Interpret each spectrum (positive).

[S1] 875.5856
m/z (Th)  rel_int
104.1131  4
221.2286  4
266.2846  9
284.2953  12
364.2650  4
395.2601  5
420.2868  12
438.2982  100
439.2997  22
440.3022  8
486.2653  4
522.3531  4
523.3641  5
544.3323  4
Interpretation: Ion formula probably C42H89N2O12P2+. Another ion of the same compound would help confirm this. It comes off at 419 s.

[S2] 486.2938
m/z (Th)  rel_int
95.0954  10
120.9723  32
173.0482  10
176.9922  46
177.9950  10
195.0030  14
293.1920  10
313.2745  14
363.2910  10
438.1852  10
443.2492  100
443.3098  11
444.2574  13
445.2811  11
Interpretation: Fragment formulas: 313.2745 C19H37O3+, 195.0030 C3H9NaO6P+, 176.9922 C3H7NaO5P+. Ion formula probably C23H46NNaO6P+. It comes off at 426 s.

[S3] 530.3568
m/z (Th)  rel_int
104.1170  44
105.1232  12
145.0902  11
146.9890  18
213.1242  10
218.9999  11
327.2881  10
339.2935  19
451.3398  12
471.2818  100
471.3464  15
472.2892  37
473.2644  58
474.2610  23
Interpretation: Neutral losses: C3H9N to 471.2818. Fragments: 471.2818 C23H45NaO6P+, 327.2881 C20H39O3+. Ion formula probably C26H54NNaO6P+. It comes off at 429 s.

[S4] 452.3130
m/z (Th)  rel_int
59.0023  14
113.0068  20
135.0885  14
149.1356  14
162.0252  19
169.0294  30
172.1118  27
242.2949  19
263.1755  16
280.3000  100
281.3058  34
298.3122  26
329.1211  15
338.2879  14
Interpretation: Ion formula probably C22H47NO6P+. A better scan would help confirm this. It comes off at 437 s.

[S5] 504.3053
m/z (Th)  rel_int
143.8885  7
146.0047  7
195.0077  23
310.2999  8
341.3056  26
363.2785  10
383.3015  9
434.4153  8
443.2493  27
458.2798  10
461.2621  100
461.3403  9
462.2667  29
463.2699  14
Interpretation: Fragment formulas: 461.2621 C21H43NaO7P+, 341.3056 C21H41O3+. Probably LPE 18:0, C23H48NO7P, as [M+Na]+. It comes off at 446 s.

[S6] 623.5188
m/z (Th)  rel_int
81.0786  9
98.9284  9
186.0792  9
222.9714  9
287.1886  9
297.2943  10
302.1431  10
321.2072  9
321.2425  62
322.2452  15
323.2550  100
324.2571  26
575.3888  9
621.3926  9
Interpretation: Composition C36H72NaO6+; not identified further. A better scan would help confirm this. It comes off at 462 s.

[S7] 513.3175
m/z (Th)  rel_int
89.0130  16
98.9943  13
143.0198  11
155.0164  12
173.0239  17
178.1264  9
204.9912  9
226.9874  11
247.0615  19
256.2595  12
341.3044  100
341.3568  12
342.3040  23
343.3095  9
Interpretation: A weak lead: LPG 18:0, C24H49O9P, [M+H]+. It comes off at 468 s.

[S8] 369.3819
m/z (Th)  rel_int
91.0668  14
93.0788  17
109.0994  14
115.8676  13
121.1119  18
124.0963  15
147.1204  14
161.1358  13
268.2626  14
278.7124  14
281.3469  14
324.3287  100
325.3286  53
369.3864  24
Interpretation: Composition C23H49N2O+; not identified further. A better scan would help confirm this. Some main peaks are unassigned, so the spectrum may be mixed. It comes off at 472 s.

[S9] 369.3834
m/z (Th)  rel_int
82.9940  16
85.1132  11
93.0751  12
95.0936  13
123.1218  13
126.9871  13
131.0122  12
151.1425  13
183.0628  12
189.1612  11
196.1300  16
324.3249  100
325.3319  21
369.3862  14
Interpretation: Neutral losses: C2H7N to 324.3249. Likely formula C23H48N2O ([M+H]+, ion C23H49N2O+). It comes off at 503 s.

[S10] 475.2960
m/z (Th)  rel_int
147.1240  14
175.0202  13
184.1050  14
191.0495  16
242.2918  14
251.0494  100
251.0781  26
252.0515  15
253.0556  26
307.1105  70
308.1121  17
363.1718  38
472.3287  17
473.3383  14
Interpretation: Fragments: 363.1718 C20H28O4P+, 307.1105 C16H20O4P+. Likely formula C28H43O4P ([M+H]+, ion C28H44O4P+). Some main peaks are unassigned, so the spectrum may be mixed. It comes off at 522 s.

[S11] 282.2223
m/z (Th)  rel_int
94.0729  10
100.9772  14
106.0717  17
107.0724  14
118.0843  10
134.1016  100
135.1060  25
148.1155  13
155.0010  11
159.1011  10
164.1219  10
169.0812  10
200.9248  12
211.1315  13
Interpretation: Ion formula probably C20H28N+. Some main peaks are unassigned, so the spectrum may be mixed. It comes off at 534 s.

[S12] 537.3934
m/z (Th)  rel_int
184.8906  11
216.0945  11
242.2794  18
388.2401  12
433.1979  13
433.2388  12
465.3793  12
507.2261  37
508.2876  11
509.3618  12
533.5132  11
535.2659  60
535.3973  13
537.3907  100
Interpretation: Neutral losses: C2H4 to 509.3618. Ion formula probably C35H53O4+. Some main peaks are unassigned, so the spectrum may be mixed. It comes off at 552 s.

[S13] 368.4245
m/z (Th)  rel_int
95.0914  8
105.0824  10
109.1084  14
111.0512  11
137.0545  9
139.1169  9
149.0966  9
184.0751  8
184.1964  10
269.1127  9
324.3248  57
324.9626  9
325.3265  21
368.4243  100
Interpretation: Ion formula probably C25H54N+. Some main peaks are unassigned, so the spectrum may be mixed. It comes off at 560 s.

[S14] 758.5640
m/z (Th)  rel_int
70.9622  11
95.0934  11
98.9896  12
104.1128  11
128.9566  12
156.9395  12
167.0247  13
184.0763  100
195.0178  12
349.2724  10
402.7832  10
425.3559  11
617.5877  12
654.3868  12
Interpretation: Probably PC 34:2, C42H80NO8P, as [M+H]+. A better scan would help confirm this. It comes off at 568 s.

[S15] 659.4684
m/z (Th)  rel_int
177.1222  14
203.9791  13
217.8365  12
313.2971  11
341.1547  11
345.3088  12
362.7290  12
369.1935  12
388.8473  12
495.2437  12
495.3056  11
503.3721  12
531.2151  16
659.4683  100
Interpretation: Ion formula probably C34H68NaO10+. Another ion of the same compound would help confirm this. It comes off at 578 s.

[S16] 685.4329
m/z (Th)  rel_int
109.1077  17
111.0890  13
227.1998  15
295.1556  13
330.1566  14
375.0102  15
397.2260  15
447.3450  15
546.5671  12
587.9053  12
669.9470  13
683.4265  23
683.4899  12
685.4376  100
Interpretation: Ion formula probably C42H63NaO4P+. Another ion of the same compound would help confirm this. It comes off at 581 s.

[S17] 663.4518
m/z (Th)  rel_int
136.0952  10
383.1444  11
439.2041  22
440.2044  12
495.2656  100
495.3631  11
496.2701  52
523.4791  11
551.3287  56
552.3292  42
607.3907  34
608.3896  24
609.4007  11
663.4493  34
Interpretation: Neutral losses: C4H8 to 607.3907. Fragments: 607.3907 C38H56O4P+, 551.3287 C34H48O4P+, 495.2656 C30H40O4P+. Likely Tris(2,4-di-tert-butylphenyl)phosphate, CC(C)(C)c1ccc(OP(=O)(Oc2ccc(C(C)(C)C)cc2C(C)(C)C)Oc2ccc(C(C)(C)C)cc2C(C)(C)C)c(C(C)(C)C)c1 (C42H63O4P, [M+H]+). It comes off at 595 s.
Candidates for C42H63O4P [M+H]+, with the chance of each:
- Tris(2,4-di-tert-butylphenyl)phosphate, CC(C)(C)c1ccc(OP(=O)(Oc2ccc(C(C)(C)C)cc2C(C)(C)C)Oc2ccc(C(C)(C)C)cc2C(C)(C)C)c(C(C)(C)C)c1 0.78
- something else 0.22

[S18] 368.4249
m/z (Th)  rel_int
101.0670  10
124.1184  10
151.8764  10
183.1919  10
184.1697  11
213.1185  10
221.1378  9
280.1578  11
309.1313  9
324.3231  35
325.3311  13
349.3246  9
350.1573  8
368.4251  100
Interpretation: Ion formula probably C25H54N+. It comes off at 597 s.

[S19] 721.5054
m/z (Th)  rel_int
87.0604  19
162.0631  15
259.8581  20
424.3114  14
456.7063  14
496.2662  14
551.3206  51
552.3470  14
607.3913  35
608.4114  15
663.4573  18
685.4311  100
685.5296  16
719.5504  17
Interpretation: Ion formula probably C44H70N2O4P+. Another ion of the same compound would help confirm this. It comes off at 597 s.

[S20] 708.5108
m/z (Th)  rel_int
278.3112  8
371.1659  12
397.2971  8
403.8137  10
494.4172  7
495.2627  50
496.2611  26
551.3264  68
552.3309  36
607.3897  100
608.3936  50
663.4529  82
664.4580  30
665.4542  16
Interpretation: Neutral losses: C2H7N to 663.4529. Ion formula probably C49H67NNaO+. A better scan would help confirm this. It comes off at 601 s.

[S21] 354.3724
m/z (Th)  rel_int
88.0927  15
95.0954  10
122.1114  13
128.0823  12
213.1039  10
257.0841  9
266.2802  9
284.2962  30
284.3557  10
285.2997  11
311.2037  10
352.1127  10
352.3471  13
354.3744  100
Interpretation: Ion formula probably C23H48NO+. It comes off at 620 s.

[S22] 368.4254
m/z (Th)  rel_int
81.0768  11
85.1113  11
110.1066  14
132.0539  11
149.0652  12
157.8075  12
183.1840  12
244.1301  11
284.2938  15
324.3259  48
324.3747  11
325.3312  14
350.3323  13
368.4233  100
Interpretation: Ion formula probably C25H54N+. A better scan would help confirm this. Some main peaks are unassigned, so the spectrum may be mixed. It comes off at 627 s.

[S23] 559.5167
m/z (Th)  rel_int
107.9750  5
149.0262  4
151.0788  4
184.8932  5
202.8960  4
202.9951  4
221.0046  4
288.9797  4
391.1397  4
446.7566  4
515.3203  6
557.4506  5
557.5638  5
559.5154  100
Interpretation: Ion formula probably C34H68N2NaO2+. Another ion of the same compound would help confirm this. It comes off at 646 s.

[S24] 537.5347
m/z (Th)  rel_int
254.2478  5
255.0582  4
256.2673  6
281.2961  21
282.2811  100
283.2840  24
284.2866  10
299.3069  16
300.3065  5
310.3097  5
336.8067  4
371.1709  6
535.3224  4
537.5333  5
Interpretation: Ion formula probably C34H69N2O2+. A better scan would help confirm this. It comes off at 648 s.

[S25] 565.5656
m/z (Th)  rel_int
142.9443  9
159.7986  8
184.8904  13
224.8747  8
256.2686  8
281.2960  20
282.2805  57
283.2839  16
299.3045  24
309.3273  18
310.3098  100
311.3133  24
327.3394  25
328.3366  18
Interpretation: Peaks explained: 310.3098 C20H40NO+, 299.3045 C18H39N2O+, 282.2805 C18H36NO+. Likely formula C36H72N2O2 ([M+H]+, ion C36H73N2O2+). It comes off at 654 s.
Candidates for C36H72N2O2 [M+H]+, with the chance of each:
- N-[2-(hexadecanoylamino)ethyl]octadecanamide, CCCCCCCCCCCCCCCCCC(=O)NCCNC(=O)CCCCCCCCCCCCCCC 0.22
- N-[4-(hexadecanoylamino)butyl]hexadecanamide, CCCCCCCCCCCCCCCC(=O)NCCCCNC(=O)CCCCCCCCCCCCCCC 0.18
- something else 0.60

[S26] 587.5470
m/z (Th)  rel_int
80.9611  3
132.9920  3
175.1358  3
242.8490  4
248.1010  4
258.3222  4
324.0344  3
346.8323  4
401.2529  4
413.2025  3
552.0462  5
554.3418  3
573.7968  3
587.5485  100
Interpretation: Ion formula probably C36H72N2NaO2+. Another ion of the same compound would help confirm this. It comes off at 661 s.

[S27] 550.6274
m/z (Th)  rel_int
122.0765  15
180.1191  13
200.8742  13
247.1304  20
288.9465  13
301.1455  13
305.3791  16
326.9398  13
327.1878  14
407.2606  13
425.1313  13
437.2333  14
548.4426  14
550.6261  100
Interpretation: Ion formula probably C38H80N+. A better scan would help confirm this. Some main peaks are unassigned, so the spectrum may be mixed. It comes off at 683 s.

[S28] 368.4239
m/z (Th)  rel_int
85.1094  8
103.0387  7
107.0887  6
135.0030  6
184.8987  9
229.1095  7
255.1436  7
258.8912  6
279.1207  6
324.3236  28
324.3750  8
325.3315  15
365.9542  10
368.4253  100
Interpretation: Ion formula probably C25H54N+. A better scan would help confirm this. It comes off at 691 s.

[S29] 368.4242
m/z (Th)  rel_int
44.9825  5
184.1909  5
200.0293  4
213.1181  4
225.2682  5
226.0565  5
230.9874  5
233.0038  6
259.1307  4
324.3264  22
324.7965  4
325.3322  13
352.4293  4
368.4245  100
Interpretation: Ion formula probably C25H54N+. A better scan would help confirm this. It comes off at 752 s.

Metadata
Organism or sample type: Mus musculus
Instrument: maXis
Health: healthy
Extract: methanol-water (1:1)
Sex: female
Method: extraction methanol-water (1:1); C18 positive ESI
Genotype: specific pathogen free
Data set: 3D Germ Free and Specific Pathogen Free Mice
